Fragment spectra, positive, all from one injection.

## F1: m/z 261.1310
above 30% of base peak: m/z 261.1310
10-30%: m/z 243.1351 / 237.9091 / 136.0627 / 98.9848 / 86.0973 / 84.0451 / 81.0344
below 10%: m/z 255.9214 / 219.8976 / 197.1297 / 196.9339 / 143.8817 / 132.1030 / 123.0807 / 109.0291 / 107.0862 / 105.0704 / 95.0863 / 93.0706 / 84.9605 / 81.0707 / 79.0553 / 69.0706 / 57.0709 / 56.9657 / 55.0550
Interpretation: Low-mass fragments fit 107.0862 C8H11+, 105.0704 C8H9+, 95.0863 C7H11+, 93.0706 C7H9+, 84.0451 C4H6NO+, 81.0707 C6H9+, 81.0344 C5H5O+, 79.0553 C6H7+, 69.0706 C5H9+, 57.0709 C4H9+, 55.0550 C4H7+. Possible markers: 84.0451 (glutamate or glutamine fragment). No formula scored well. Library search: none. Elutes at 50 s.

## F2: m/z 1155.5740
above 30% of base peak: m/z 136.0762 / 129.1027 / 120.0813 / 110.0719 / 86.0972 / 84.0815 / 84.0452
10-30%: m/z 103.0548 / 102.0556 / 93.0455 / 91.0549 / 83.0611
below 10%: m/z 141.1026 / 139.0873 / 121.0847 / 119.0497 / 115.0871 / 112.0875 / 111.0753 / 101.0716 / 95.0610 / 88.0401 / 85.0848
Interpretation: Low-mass fragments fit 120.0813 C8H10N+, 115.0871 C5H11N2O+, 110.0719 C5H8N3+, 103.0548 C8H7+, 102.0556 C4H8NO2+, 101.0716 C4H9N2O+, 95.0610 C5H7N2+, 93.0455 C5H5N2+, 91.0549 C7H7+, 86.0972 C5H12N+, 84.0815 C5H10N+, 84.0452 C4H6NO+, 83.0611 C4H7N2+. Possible markers: 120.0813 (phenylalanine immonium), 110.0719 (histidine immonium), 91.0549 (benzyl or tropylium). No formula scored well. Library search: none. Elutes at 148 s.

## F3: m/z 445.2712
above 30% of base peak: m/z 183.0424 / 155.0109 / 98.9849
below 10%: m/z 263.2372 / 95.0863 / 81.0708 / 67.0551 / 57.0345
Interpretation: Tentative composition C23H42O6P+. This ion alone may not settle the call. Elutes at 204 s.
Peak assignments: 57.0345 C3H5O+; 67.0551 C5H7+; 81.0708 C6H9+; 95.0863 C7H11+; 98.9849 H4O4P+; 155.0109 C3H8O5P+; 183.0424 C5H12O5P+

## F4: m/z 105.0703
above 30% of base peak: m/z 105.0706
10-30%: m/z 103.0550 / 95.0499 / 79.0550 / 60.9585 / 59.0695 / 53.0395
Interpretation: The ion is C8H9+. Elutes at 386 s.

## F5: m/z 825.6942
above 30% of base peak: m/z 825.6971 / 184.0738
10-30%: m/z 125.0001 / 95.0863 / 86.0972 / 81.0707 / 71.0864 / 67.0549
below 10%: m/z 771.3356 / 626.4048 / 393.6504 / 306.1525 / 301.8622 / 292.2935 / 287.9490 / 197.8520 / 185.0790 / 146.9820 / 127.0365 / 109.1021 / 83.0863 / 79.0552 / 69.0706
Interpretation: Low-mass fragments fit 109.1021 C8H13+, 95.0863 C7H11+, 86.0972 C5H12N+, 83.0863 C6H11+, 81.0707 C6H9+, 79.0552 C6H7+, 71.0864 C5H11+, 69.0706 C5H9+, 67.0549 C5H7+. No formula scored well. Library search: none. Elutes at 323 s.

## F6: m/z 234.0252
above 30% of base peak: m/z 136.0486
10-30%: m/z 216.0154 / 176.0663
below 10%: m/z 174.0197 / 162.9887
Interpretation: Likely Phosphocreatine, CN(CC(=O)O)C(=N)NP(=O)(O)O (C4H10N3O5P, [M+Na]+). Class: Carboxylic acids and derivatives. Elutes at 21 s.
Peak assignments: 136.0486 C4H7N3NaO+; 216.0154 C4H8N3NaO4P+
Ranked candidates for C4H10N3O5P [M+Na]+: Phosphocreatine, CN(CC(=O)O)C(=N)NP(=O)(O)O: 0.74; CC(NC(=N)NP(=O)(O)O)C(=O)O (in silico): 0.04; other: 0.22

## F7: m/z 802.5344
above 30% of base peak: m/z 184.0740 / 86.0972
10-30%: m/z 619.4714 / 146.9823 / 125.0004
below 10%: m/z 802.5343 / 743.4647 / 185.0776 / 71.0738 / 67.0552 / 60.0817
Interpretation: Ion C46H77NO8P+, likely [M+H]+ of C46H76NO8P; structure open. Class: Glycerophospholipids. Elutes at 222 s.
Peak assignments: 60.0817 C3H10N+; 67.0552 C5H7+; 86.0972 C5H12N+; 125.0004 C2H6O4P+; 184.0740 C5H15NO4P+; 619.4714 C34H68O7P+; 802.5343 C46H77NO8P+ precursor

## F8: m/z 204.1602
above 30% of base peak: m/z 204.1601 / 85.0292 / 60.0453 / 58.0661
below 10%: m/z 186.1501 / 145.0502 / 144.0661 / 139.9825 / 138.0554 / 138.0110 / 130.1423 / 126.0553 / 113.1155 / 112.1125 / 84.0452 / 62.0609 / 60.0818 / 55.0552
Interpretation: Tentative composition C10H22NO3+. Elutes at 129 s.
Peak assignments: 55.0552 C4H7+; 58.0661 C3H8N+; 60.0453 C2H6NO+; 60.0818 C3H10N+; 62.0609 C2H8NO+; 84.0452 C4H6NO+; 85.0292 C4H5O2+; 112.1125 C7H14N+; 186.1501 C10H20NO2+; 204.1601 C10H22NO3+ precursor

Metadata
Organism: Mus musculus
Acquired on: Q Exactive Plus
Study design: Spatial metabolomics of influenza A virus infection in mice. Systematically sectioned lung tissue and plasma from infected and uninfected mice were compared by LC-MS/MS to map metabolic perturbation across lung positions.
Material: lung tissue
Method: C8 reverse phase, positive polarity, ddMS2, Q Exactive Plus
Health: influenza
Latitude and longitude as deposited: 35.19 N, 97.44 W
Extract: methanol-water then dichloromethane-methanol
Treatment: influenza A virus infection
Dataset: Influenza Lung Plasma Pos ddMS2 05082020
